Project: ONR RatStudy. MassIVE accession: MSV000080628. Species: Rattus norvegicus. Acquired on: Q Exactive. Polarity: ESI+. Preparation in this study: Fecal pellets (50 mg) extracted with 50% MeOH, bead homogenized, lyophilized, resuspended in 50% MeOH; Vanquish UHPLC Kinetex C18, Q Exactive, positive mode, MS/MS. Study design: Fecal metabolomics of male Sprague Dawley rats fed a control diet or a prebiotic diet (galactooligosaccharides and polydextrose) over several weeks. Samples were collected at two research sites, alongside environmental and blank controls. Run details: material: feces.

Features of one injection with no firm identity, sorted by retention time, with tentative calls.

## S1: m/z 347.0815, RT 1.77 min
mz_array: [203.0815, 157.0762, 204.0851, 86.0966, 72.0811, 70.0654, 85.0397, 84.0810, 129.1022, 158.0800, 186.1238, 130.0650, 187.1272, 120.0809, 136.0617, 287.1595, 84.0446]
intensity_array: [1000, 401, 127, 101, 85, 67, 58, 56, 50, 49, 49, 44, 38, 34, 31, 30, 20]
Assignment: Fragments with one fitting formula: 157.0762 C10H9N2+, 86.0966 C5H12N+, 85.0397 C3H5N2O+, 84.0810 C5H10N+, 72.0811 C4H10N+, 70.0654 C4H8N+. Tentative formulas, best first: C15H15N4O4S+ 0.14.

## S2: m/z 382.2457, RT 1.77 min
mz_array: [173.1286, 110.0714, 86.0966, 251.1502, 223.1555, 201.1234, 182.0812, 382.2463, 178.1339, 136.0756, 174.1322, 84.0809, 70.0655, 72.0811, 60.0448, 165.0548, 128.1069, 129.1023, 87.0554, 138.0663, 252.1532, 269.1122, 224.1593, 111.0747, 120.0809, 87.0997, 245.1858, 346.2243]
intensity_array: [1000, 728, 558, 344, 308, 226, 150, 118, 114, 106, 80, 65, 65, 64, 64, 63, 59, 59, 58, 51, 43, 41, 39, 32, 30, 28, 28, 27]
ion: ["C8H17N2O2+", "C5H8N3+", "C5H12N+", "C12H19N4O2+", "C11H19N4O+", "C9H17N2O3+", "C9H12NO3+", "C18H32N5O4+ (precursor)", "C10H16N3+", "C8H10NO+", null, "C5H10N+", "C4H8N+", "C4H10N+", "C2H6NO+", "C9H9O3+", "C7H14NO+", "C6H13N2O+", "C3H7N2O+", "C6H8N3O+", null, null, null, null, null, null, null, null]
Assignment: [M+H]+ of C18H31N5O4; a weak lead is CCC(C)C(NC(=O)C(NC(=O)C(N)Cc1cnc[nH]1)C(C)CC)C(=O)O or something close to it. Class: Polypeptides.
Structure candidates for C18H31N5O4 [M+H]+, most likely first: CCC(C)C(NC(=O)C(NC(=O)C(N)Cc1cnc[nH]1)C(C)CC)C(=O)O 0.06 | CC(C)CC(NC(=O)C(CC(C)C)NC(=O)C(N)Cc1cnc[nH]1)C(=O)O 0.05 | CCC(C)C(NC(=O)C(CC(C)C)NC(=O)C(N)Cc1cnc[nH]1)C(=O)O 0.04 | CCC(C)C(NC(=O)C(N)Cc1cnc[nH]1)C(=O)NC(CC(C)C)C(=O)O 0.04 | other 0.81

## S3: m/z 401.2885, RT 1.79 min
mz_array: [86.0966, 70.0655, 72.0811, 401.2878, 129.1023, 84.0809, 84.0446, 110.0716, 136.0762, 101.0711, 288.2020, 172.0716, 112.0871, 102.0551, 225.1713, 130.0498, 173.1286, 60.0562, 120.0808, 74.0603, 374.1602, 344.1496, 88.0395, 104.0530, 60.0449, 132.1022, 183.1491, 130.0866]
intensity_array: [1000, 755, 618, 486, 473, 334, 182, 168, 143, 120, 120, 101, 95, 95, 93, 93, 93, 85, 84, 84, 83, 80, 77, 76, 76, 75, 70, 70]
ion: ["C5H12N+", "C4H8N+", "C4H10N+", "C18H37N6O4+ (precursor)", "C6H13N2O+", "C5H10N+", "C4H6NO+", "C5H8N3+", "C8H10NO+", "C4H9N2O+", "C12H26N5O3+", "C6H10N3O3+", "C5H10N3+", "C4H8NO2+", "C11H21N4O+", "C5H8NO3+", "C8H17N2O2+", null, "C8H10N+", "C3H8NO+", null, null, "C3H6NO2+", null, "C2H6NO+", "C6H14NO2+", "C10H19N2O+", "C6H12NO2+"]
Assignment: [M+H]+ of C18H36N6O4; a weak lead is Arg-Ile-Leu, CCC(C)C(NC(=O)C(N)CCCN=C(N)N)C(=O)NC(CC(C)C)C(=O)O or something close to it.

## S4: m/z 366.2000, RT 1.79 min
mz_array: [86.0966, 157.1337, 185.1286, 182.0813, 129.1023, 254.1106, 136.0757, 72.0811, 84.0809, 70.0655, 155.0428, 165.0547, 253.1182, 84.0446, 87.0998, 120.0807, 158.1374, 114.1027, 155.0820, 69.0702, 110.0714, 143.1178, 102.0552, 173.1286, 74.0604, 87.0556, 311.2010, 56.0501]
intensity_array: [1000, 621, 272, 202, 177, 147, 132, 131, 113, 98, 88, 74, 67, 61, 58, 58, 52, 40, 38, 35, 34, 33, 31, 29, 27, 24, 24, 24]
ion: ["C5H12N+", "C8H17N2O+", "C9H17N2O2+", "C9H12NO3+", "C6H13N2O+", null, "C8H10NO+", "C4H10N+", "C5H10N+", "C4H8N+", null, "C9H9O3+", "C12H17N2O4+", "C4H6NO+", null, "C8H10N+", null, "C5H12N3+", null, null, null, null, null, null, null, null, null, null]
Assignment: [M+H]+ of C18H27N3O5; a weak lead is Ala-Ile-Tyr, CCC(C)C(NC(=O)C(C)N)C(=O)NC(Cc1ccc(O)cc1)C(=O)O or something close to it.
Structure candidates for C18H27N3O5 [M+H]+, most likely first: Ile-Ala-Tyr, CCC(C)C(N)C(=O)NC(C)C(=O)NC(Cc1ccc(O)cc1)C(=O)O 0.17 | Ala-Ile-Tyr, CCC(C)C(NC(=O)C(C)N)C(=O)NC(Cc1ccc(O)cc1)C(=O)O 0.10 | Leu-Ala-Tyr, CC(C)CC(N)C(=O)NC(C)C(=O)NC(Cc1ccc(O)cc1)C(=O)O 0.06 | other 0.67

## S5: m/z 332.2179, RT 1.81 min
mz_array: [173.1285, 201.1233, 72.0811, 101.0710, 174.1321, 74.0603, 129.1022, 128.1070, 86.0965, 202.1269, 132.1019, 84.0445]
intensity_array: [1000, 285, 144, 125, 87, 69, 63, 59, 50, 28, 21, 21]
ion: ["C8H17N2O2+", "C9H17N2O3+", "C4H10N+", "C4H9N2O+", null, "C3H8NO+", "C6H13N2O+", "C7H14NO+", "C5H12N+", null, null, null]
Assignment: C15H30N3O5+; most likely C15H29N3O5 as [M+H]+. No structure assigned.
Structure candidates for C15H29N3O5 [M+H]+, most likely first: Thr-Val-Leu, CC(C)CC(NC(=O)C(NC(=O)C(N)C(C)O)C(C)C)C(=O)O 0.20 | Thr-Val-Ile, CCC(C)C(NC(=O)C(NC(=O)C(N)C(C)O)C(C)C)C(=O)O 0.14 | other 0.66

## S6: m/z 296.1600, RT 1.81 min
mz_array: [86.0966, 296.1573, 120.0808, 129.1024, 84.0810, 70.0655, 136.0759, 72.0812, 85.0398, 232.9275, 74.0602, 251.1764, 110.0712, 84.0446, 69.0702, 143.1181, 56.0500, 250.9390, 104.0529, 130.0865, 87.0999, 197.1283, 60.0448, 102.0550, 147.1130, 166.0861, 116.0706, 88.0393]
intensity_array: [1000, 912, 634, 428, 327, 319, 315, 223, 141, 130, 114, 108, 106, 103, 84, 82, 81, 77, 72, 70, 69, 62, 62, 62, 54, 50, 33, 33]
ion: ["C5H12N+", "C12H23N3NaO4+ (precursor)", "C8H10N+", "C6H13N2O+", "C5H10N+", "C4H8N+", "C8H10NO+", "C4H10N+", "C3H5N2O+", null, "C3H8NO+", null, "C5H8N3+", "C4H6NO+", "C5H9+", "C7H15N2O+", "C3H6N+", null, null, "C6H12NO2+", null, "C10H17N2O2+ (loss of C2H6NNaO2)", "C2H6NO+", "C4H8NO2+", "C6H15N2O2+", "C9H12NO2+", null, null]
Assignment: Best ion formula, uncertain: C12H23N3NaO4+. This ion alone may not settle the call.

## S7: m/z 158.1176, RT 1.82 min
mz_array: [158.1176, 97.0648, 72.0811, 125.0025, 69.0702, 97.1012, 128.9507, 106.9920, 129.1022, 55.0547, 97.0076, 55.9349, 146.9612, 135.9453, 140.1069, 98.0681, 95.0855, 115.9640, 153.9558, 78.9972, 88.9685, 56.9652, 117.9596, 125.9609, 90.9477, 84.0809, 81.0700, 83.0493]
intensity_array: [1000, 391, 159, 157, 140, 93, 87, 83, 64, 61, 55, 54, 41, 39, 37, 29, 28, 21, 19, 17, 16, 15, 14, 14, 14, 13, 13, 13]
ion: ["C8H16NO2+ (precursor)", "C6H9O+ (loss of C2H7NO)", "C4H10N+ (loss of C4H6O2)", null, "C5H9+ (loss of C3H7NO2)", "C7H13+ (loss of CH3NO2)", null, null, null, "C4H7+", null, null, null, null, "C8H14NO+ (loss of H2O)", null, "C7H11+ (loss of CH5NO2)", null, null, null, null, null, null, null, null, null, null, null]
Assignment: C8H16NO2+; most likely C8H15NO2 as [M+H]+. No structure assigned.

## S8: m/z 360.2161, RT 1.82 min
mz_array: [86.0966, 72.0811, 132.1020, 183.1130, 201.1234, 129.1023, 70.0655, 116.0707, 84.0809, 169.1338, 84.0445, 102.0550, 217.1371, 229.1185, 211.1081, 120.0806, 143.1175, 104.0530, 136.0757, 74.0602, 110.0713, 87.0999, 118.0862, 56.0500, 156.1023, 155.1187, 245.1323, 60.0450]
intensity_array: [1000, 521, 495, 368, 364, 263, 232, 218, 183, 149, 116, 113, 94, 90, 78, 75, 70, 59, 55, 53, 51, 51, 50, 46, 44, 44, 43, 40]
ion: ["C5H12N+", "C4H10N+", "C6H14NO2+", "C9H15N2O2+", "C9H17N2O3+", "C6H13N2O+", "C4H8N+", "C5H10NO2+", "C5H10N+", "C9H17N2O+", "C4H6NO+", "C4H8NO2+", null, "C10H17N2O4+", "C10H15N2O3+", "C8H10N+", "C7H15N2O+", null, "C8H10NO+", "C3H8NO+", "C5H8N3+", null, "C5H12NO2+", "C3H6N+", "C8H14NO2+", "C8H15N2O+", null, null]
Assignment: [M+H]+ of C16H29N3O6; a weak lead is Glu-Val-Ile, CCC(C)C(NC(=O)C(NC(=O)C(N)CCC(=O)O)C(C)C)C(=O)O or something close to it.
Structure candidates for C16H29N3O6 [M+H]+, most likely first: Glu-Val-Ile, CCC(C)C(NC(=O)C(NC(=O)C(N)CCC(=O)O)C(C)C)C(=O)O 0.25 | Glu-Val-Leu, CC(C)CC(NC(=O)C(NC(=O)C(N)CCC(=O)O)C(C)C)C(=O)O 0.13 | other 0.62
